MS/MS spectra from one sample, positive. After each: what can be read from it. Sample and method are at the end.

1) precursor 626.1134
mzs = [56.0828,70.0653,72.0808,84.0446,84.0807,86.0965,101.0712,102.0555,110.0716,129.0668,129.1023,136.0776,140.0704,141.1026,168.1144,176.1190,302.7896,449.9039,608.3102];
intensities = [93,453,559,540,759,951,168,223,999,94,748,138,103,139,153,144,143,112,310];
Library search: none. No confident formula. Low-mass fragments fit 141.1026 C7H13N2O+, 140.0704 C7H10NO2+, 129.1023 C6H13N2O+, 110.0716 C5H8N3+, 102.0555 C4H8NO2+, 101.0712 C4H9N2O+, 86.0965 C5H12N+, 84.0807 C5H10N+, 84.0446 C4H6NO+, 72.0808 C4H10N+, 70.0653 C4H8N+. The spectrum may be mixed. RT = 5.3 min Collision energy 32.

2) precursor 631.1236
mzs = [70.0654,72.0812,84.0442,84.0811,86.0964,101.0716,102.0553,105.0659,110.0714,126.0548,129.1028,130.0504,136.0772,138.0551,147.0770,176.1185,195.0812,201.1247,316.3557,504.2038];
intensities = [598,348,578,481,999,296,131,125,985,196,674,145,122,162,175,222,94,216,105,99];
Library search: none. No confident formula. Low-mass fragments fit 147.0770 C5H11N2O3+, 138.0551 C7H8NO2+, 130.0504 C5H8NO3+, 129.1028 C6H13N2O+, 126.0548 C6H8NO2+, 110.0714 C5H8N3+, 105.0659 C3H9N2O2+, 102.0553 C4H8NO2+, 101.0716 C4H9N2O+, 86.0964 C5H12N+, 84.0811 C5H10N+, 84.0442 C4H6NO+, 72.0812 C4H10N+, 70.0654 C4H8N+. The spectrum may be mixed. RT = 5.3 min Collision energy 32.

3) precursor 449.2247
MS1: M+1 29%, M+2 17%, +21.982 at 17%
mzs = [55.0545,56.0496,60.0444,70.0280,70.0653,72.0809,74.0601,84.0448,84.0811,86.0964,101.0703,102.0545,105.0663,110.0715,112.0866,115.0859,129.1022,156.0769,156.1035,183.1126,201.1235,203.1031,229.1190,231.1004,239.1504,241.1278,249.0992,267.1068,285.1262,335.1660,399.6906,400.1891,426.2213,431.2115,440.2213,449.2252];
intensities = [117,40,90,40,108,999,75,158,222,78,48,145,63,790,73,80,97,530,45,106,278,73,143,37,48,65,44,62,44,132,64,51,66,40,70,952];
label = ["C4H7+","","C2H6NO+","C3H4NO+","C4H8N+","C4H10N+","C3H8NO+","C4H6NO+","C5H10N+","C5H12N+","C4H9N2O+","C4H8NO2+","C3H9N2O2+","C5H8N3+","C5H10N3+","C5H11N2O+","C6H13N2O+","C6H10N3O2+","","C9H15N2O2+","C9H17N2O3+","C8H15N2O4+","C10H17N2O4+","","C11H19N4O2+","C9H21O7+","","C10H19O8+","","","","","","","","C18H33N4O9+ precursor"]
Best ion formula, uncertain: C18H33N4O9+. The call may need more than this one scan. RT = 5.3 min Collision energy 32.

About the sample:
Species: Homo sapiens
Instrument: Thermo Q Exactive HF-X Orbitrap
Material: seminal plasma
Birth outcome: Live birth
Clinical group: normal semen quality
Run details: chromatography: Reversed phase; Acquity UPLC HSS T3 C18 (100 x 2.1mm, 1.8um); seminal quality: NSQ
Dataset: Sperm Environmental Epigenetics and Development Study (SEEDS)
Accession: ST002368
